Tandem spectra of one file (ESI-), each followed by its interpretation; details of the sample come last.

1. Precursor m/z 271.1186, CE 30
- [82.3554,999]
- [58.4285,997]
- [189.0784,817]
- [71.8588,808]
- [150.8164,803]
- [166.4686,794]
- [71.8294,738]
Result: Ion formula probably C13H19O6-. This scan alone may not settle the call. Much of the strong signal is not assigned to this ion. The spectrum may be mixed. Retention time: 26.2 min.

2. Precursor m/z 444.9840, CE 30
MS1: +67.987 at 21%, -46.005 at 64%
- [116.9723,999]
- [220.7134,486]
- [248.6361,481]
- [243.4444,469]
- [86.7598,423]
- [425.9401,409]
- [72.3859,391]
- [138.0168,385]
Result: Likely inorganic or metal-containing ion. This scan alone may not settle the call. Confidence 0.78. Retention time: 26.2 min.

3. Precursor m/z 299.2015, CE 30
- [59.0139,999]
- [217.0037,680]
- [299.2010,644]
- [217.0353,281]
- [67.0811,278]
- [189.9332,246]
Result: Ion formula probably C20H27O2-. This scan alone may not settle the call. The spectrum may be mixed. Retention time: 26.2 min.

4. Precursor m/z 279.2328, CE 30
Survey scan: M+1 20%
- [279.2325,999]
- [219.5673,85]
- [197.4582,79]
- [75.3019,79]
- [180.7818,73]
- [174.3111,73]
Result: Composition C18H31O2-; not identified further. This scan alone may not settle the call. Retention time: 26.2 min.

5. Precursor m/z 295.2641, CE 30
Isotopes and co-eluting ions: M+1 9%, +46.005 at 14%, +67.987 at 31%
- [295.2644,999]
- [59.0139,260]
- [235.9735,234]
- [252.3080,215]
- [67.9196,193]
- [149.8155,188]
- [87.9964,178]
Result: Ion formula probably C19H35O2-. This scan alone may not settle the call. Retention time: 26.2 min.

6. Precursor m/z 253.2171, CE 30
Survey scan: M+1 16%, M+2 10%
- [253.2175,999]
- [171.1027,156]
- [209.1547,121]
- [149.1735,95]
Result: Likely formula C16H30O2 ([M-H]-, ion C16H29O2-). Retention time: 26.2 min.

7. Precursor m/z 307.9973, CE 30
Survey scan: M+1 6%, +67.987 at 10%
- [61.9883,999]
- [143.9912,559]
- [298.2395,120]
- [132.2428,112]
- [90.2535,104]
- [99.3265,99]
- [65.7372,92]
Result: Probably not a sample metabolite as such: salt cluster ion, C6H9NO9Na3-. This scan alone may not settle the call. Confidence 0.95. Retention time: 26.2 min.

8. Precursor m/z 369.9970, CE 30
- [59.0140,999] C2H3O2-
- [61.9883,551]
- [141.0167,447] C4H4F3O2-
- [287.9949,415] C11H5F3NO3S- loss of C2HF3
- [99.0090,346]
- [136.0409,233] C7H6NO2-
- [315.7617,216]
- [68.9999,189] H2FO3-
- [290.2811,177]
- [60.0222,174]
Result: Ion formula probably C13H6F6NO3S-. This scan alone may not settle the call. Confidence 0.77. The spectrum may be mixed. Retention time: 26.2 min.

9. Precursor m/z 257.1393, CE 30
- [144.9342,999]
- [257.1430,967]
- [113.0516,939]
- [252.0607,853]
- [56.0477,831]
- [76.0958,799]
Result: Ion formula probably C13H21O5-. This scan alone may not settle the call. The spectrum may be mixed. Retention time: 26.2 min.

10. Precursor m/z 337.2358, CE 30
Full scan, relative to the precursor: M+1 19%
- [255.2322,999] C16H31O2- loss of C2H3NaO2
- [59.0138,153] C2H3O2-
- [337.2366,129] C18H34NaO4- precursor
- [73.9812,96]
Result: Ion formula probably C18H34NaO4-. This ion alone may not settle the call. Confidence 0.86. Retention time: 26.3 min.

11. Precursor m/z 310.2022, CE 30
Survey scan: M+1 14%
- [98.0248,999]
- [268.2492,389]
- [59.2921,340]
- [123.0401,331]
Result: Ion formula probably C17H28NO4-. Much of the strong signal is not assigned to this ion. Retention time: 26.3 min.

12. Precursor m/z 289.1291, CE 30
- [59.0138,999] C2H3O2-
- [228.9765,100]
- [204.9741,92]
- [60.0172,84]
- [229.9814,39]
- [186.9644,34]
- [61.9885,30]
- [50.9719,27]
Result: Composition C13H21O7-; not identified further. This scan alone may not settle the call. Confidence 0.90. The spectrum may be mixed. Retention time: 26.3 min.

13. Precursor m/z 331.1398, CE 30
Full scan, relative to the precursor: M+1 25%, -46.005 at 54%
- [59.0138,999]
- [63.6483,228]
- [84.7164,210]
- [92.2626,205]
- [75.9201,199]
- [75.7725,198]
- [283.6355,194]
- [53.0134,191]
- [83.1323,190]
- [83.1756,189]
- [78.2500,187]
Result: Ion formula probably C15H23O8-. This scan alone may not settle the call. Much of the strong signal is not assigned to this ion. Retention time: 26.3 min.

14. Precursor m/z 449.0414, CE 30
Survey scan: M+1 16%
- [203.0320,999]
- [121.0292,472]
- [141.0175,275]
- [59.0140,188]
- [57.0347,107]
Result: No formula scored well. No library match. Retention time: 26.3 min.

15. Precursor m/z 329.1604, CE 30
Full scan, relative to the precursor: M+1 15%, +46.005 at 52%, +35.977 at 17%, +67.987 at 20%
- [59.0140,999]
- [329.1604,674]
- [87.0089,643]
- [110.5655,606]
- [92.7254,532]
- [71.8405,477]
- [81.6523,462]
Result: Ion formula probably C16H25O7-. Retention time: 26.3 min.

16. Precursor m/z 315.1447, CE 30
- [59.0138,999] C2H3O2-
- [121.1318,562]
- [87.0090,480] C3H3O3-
- [109.0030,476]
- [91.0337,440]
Result: Ion formula probably C15H23O7-. This scan alone may not settle the call. Confidence 0.83. The spectrum may be mixed. Retention time: 26.3 min.

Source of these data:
Acquired on: Thermo Orbitrap ID-X Tribrid
Preparation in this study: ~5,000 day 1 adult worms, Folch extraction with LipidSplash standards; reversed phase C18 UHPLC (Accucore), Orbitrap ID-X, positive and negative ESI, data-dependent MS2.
Run type: pooled QC
Method: negative mode lipidomics, C18
This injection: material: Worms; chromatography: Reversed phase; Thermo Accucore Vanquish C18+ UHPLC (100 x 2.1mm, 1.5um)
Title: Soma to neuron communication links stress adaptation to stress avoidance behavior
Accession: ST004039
